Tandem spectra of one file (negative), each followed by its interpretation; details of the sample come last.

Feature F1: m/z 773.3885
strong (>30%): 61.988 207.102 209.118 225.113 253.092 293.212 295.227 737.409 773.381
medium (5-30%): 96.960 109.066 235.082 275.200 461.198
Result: Small ions: 109.066 C7H9O-. CE 27.5.

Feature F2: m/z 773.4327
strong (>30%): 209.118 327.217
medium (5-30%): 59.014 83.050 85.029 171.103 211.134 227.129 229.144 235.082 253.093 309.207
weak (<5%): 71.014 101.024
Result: Ion formula probably C39H65O15-. CE 27.5.
Peaks:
327.217 = C18H31O5-
309.207 = C18H29O4-
253.093 = C9H17O8-
235.082 = C9H15O7-
229.144 = C12H21O4-
227.129 = C12H19O4-
211.134 = C12H19O3-
209.118 = C12H17O3-
171.103 = C9H15O3-
101.024 = C4H5O3-
85.029 = C4H5O2-
83.050 = C5H7O-
71.014 = C3H3O2-
59.014 = C2H3O2-

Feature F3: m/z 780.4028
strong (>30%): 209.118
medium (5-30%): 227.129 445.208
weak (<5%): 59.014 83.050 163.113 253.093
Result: Ion formula probably C36H62NO17-. CE 27.5.
Peaks:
445.208 = C21H33O10-
253.093 = C9H17O8-
227.129 = C12H19O4-
209.118 = C12H17O3-

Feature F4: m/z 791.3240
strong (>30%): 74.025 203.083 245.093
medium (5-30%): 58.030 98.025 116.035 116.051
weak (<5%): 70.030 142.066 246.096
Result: Ion formula probably C38H51N2O16-. CE 27.5.
Peaks:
245.093 = C13H13N2O3-
203.083 = C11H11N2O2-
116.051 = C8H6N-
116.035 = C4H6NO3-
98.025 = C4H4NO2-
74.025 = C2H4NO2-
70.030 = C3H4NO-
58.030 = C2H4NO-

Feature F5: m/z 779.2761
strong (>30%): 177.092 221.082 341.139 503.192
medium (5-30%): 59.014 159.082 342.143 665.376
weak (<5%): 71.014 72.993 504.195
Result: Ion formula probably C37H47O18-. CE 27.5.
Peaks:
503.192 = C26H31O10-
341.139 = C20H21O5-
221.082 = C12H13O4-
177.092 = C11H13O2-
159.082 = C11H11O-
59.014 = C2H3O2-

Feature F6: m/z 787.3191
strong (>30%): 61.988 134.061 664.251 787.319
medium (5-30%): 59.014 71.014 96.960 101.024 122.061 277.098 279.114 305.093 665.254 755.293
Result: Ion formula probably C41H47N4O12-. CE 27.5.
Peaks:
787.319 = C41H47N4O12- (precursor)
755.293 = C40H43N4O11-
664.251 = C34H38N3O11-
305.093 = C18H13N2O3-
279.114 = C17H15N2O2-
277.098 = C17H13N2O2-
134.061 = C8H8NO-
122.061 = C7H8NO-
101.024 = C4H5O3-
71.014 = C3H3O2-
59.014 = C2H3O2-

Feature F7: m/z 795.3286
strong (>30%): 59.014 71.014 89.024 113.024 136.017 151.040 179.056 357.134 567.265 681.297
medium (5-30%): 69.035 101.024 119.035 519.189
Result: Small ions: 119.035 C4H7O4-, 113.024 C5H5O3-, 101.024 C4H5O3-, 89.024 C3H5O3-, 71.014 C3H3O2-, 69.035 C4H5O-, 59.014 C2H3O2-. Commonly read as 113.024 (hexuronic acid or hexose fragment), 89.024 (lactate), though other structures fit. CE 27.5.

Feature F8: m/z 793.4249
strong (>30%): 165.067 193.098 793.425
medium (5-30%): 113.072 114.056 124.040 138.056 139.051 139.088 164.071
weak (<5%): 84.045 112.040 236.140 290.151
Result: Small ions: 139.088 C7H11N2O-, 139.051 C6H7N2O2-, 138.056 C7H8NO2-, 124.040 C6H6NO2-, 114.056 C5H8NO2-, 113.072 C5H9N2O-. CE 27.5.

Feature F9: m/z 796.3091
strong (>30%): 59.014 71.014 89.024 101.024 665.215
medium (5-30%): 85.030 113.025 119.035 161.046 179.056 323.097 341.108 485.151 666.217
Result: Ion formula probably C30H54NO23-. CE 27.5.
Peaks:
665.215 = C24H41O21-
485.151 = C18H29O15-
341.108 = C12H21O11-
323.097 = C12H19O10-
179.056 = C6H11O6-
161.046 = C6H9O5-
119.035 = C4H7O4-
113.025 = C5H5O3-
101.024 = C4H5O3-
89.024 = C3H5O3-
85.030 = C4H5O2-
71.014 = C3H3O2-
59.014 = C2H3O2-

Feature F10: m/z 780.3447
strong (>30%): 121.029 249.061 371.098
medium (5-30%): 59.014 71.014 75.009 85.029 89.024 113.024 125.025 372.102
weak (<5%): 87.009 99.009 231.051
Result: Ion formula probably C38H54NO16-. CE 27.5.
Peaks:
371.098 = C16H19O10-
249.061 = C9H13O8-
125.025 = C6H5O3-
121.029 = C7H5O2-
113.024 = C5H5O3-
99.009 = C4H3O3-
89.024 = C3H5O3-
87.009 = C3H3O3-
85.029 = C4H5O2-
75.009 = C2H3O3-
71.014 = C3H3O2-
59.014 = C2H3O2-

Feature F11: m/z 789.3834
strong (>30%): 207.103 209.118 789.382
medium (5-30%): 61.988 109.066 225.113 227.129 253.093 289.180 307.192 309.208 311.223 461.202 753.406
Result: Losses from the precursor: HCl to 753.406. Small ions: 109.066 C7H9O-. CE 27.5.

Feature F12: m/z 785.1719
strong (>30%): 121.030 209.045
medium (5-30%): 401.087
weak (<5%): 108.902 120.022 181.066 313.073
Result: [M-H]- of C40H34O17; best candidate, uncertain: O=C(O)c1ccc(C(=O)OCCOC(=O)c2ccc(C(=O)OCCOC(=O)c3ccc(C(=O)OCCOC(=O)c4ccc(C(=O)OCCO)cc4)cc3)cc2)cc1. CE 27.5.
Possible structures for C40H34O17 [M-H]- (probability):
O=C(O)c1ccc(C(=O)OCCOC(=O)c2ccc(C(=O)OCCOC(=O)c3ccc(C(=O)OCCOC(=O)c4ccc(C(=O)OCCO)cc4)cc3)cc2)cc1, p=0.67
other, p=0.33
Peaks:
401.087 = C20H17O9-
313.073 = C17H13O6-
209.045 = C10H9O5-
121.030 = C7H5O2-

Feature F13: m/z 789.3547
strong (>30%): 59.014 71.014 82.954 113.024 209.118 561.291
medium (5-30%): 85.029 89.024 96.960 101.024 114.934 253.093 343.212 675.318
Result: Small ions: 113.024 C5H5O3-, 101.024 C4H5O3-, 89.024 C3H5O3-, 85.029 C4H5O2-, 71.014 C3H3O2-, 59.014 C2H3O2-. Commonly read as 113.024 (hexuronic acid or hexose fragment), 89.024 (lactate), though other structures fit. CE 27.5.

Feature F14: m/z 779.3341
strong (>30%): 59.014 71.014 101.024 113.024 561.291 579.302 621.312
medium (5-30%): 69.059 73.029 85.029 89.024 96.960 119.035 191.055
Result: Ion formula probably C35H55O19-. CE 27.5.
Peaks:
621.312 = C29H49O14-
579.302 = C27H47O13-
561.291 = C27H45O12-
119.035 = C4H7O4-
113.024 = C5H5O3-
101.024 = C4H5O3-
89.024 = C3H5O3-
85.029 = C4H5O2-
73.029 = C3H5O2-
71.014 = C3H3O2-
59.014 = C2H3O2-

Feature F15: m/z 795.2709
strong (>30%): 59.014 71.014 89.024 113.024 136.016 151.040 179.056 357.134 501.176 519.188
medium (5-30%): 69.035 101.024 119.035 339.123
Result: Ion formula probably C37H47O19-. CE 27.5.
Peaks:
519.188 = C26H31O11-
501.176 = C26H29O10-
357.134 = C20H21O6-
339.123 = C20H19O5-
179.056 = C6H11O6-
151.040 = C8H7O3-
136.016 = C7H4O3-•
119.035 = C4H7O4-
113.024 = C5H5O3-
101.024 = C4H5O3-
89.024 = C3H5O3-
71.014 = C3H3O2-
69.035 = C4H5O-
59.014 = C2H3O2-

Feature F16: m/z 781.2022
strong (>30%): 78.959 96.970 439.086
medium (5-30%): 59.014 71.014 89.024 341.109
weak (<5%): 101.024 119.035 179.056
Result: Small ions: 89.024 C3H5O3-, 71.014 C3H3O2-, 59.014 C2H3O2-. CE 27.5.

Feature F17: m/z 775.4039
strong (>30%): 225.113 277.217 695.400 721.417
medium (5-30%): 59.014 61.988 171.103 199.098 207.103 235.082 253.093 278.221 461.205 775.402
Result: Small ions: 171.103 C9H15O3-, 59.014 C2H3O2-. CE 27.5.

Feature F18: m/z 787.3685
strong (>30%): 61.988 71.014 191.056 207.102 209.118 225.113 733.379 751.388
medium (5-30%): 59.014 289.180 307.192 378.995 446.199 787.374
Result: Small ions: 71.014 C3H3O2-, 59.014 C2H3O2-. CE 27.5.

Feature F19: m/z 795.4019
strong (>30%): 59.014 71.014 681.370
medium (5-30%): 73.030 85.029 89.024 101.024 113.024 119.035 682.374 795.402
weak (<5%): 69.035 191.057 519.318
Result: Small ions: 119.035 C4H7O4-, 113.024 C5H5O3-, 101.024 C4H5O3-, 89.024 C3H5O3-, 85.029 C4H5O2-, 73.030 C3H5O2-, 71.014 C3H3O2-, 59.014 C2H3O2-. Commonly read as 113.024 (hexuronic acid or hexose fragment), 89.024 (lactate), though other structures fit. CE 27.5.

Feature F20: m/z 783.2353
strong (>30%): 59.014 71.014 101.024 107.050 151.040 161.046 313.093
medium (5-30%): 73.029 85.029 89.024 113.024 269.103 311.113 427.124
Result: Ion formula probably C35H43O20-. CE 27.5.
Possible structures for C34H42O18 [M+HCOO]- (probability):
Picropodophyllin-4-O-, COc1cc(C2c3cc4c(cc3C(OC3OC(COC5OC(CO)C(O)C(O)C5O)C(O)C(O)C3O)C3COC(=O)C23)OCO4)cc(OC)c1OC, p=0.37
other, p=0.63
Peaks:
427.124 = C19H23O11-
313.093 = C14H17O8-
311.113 = C15H19O7-
269.103 = C13H17O6-
161.046 = C6H9O5-
151.040 = C8H7O3-
113.024 = C5H5O3-
107.050 = C7H7O-
101.024 = C4H5O3-
89.024 = C3H5O3-
85.029 = C4H5O2-
73.029 = C3H5O2-
71.014 = C3H3O2-
59.014 = C2H3O2-

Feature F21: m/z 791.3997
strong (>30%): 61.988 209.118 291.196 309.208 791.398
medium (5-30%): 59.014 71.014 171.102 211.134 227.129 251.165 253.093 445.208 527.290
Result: Small ions: 71.014 C3H3O2-, 59.014 C2H3O2-. CE 27.5.

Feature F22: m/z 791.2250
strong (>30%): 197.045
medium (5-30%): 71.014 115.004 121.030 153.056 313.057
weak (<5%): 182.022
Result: C33H43O22-; most likely C32H42O20 as [M+HCOO]-. No structure assigned. Class: Tannins. CE 27.5.
Peaks:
313.057 = C13H13O9-
197.045 = C9H9O5-
153.056 = C8H9O3-
121.030 = C7H5O2-
115.004 = C4H3O4-
71.014 = C3H3O2-

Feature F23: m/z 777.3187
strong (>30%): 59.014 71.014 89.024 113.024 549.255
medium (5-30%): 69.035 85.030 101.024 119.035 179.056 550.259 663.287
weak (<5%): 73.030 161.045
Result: Ion formula probably C35H53O19-. CE 27.5.
Peaks:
663.287 = C30H47O16-
549.255 = C25H41O13-
179.056 = C6H11O6-
119.035 = C4H7O4-
113.024 = C5H5O3-
101.024 = C4H5O3-
89.024 = C3H5O3-
85.030 = C4H5O2-
71.014 = C3H3O2-
69.035 = C4H5O-
59.014 = C2H3O2-

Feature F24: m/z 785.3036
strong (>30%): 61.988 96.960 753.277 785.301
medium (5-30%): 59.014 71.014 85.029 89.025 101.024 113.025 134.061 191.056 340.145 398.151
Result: Ion formula C41H45N4O12-; adduct and structure open. CE 27.5.
Peaks:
785.301 = C41H45N4O12- (precursor)
753.277 = C40H41N4O11-
398.151 = C24H20N3O3-
340.145 = C22H18N3O-
191.056 = C7H11O6-
134.061 = C8H8NO-
113.025 = C5H5O3-
101.024 = C4H5O3-
89.025 = C3H5O3-
85.029 = C4H5O2-
71.014 = C3H3O2-
59.014 = C2H3O2-

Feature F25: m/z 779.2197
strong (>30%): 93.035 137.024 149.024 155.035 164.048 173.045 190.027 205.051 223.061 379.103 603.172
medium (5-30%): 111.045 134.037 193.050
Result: Ion formula probably C39H39O17-. CE 27.5.
Peaks:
603.172 = C29H31O14-
379.103 = C18H19O9-
223.061 = C11H11O5-
205.051 = C11H9O4-
193.050 = C10H9O4-
190.027 = C10H6O4-•
173.045 = C7H9O5-
164.048 = C9H8O3-•
155.035 = C7H7O4-
149.024 = C8H5O3-
137.024 = C7H5O3-
134.037 = C8H6O2-•
111.045 = C6H7O2-
93.035 = C6H5O-

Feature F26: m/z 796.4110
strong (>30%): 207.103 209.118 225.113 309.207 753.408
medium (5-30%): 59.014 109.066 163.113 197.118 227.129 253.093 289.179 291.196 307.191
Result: Small ions: 163.113 C11H15O-, 109.066 C7H9O-, 59.014 C2H3O2-. CE 27.5.

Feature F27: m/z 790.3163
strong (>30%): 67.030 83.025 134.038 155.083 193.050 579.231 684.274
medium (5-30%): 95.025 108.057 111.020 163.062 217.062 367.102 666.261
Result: Small ions: 155.083 C7H11N2O2-, 111.020 C4H3N2O2-, 108.057 C5H6N3-, 95.025 C4H3N2O-, 83.025 C3H3N2O-, 67.030 C3H3N2-. CE 27.5.

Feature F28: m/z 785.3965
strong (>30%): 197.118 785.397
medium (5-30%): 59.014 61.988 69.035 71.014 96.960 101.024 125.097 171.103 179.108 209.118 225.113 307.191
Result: Small ions: 171.103 C9H15O3-, 125.097 C8H13O-, 101.024 C4H5O3-, 71.014 C3H3O2-, 69.035 C4H5O-, 59.014 C2H3O2-. CE 27.5.

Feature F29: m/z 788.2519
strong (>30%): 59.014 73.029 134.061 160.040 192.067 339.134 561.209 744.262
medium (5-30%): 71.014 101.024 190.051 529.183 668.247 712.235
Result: Losses from the precursor: CO2 to 744.262. Small ions: 101.024 C4H5O3-, 73.029 C3H5O2-, 71.014 C3H3O2-, 59.014 C2H3O2-. CE 27.5.

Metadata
Species named by the depositors: Stemona japonica
Acquired on: Q Exactive
Project: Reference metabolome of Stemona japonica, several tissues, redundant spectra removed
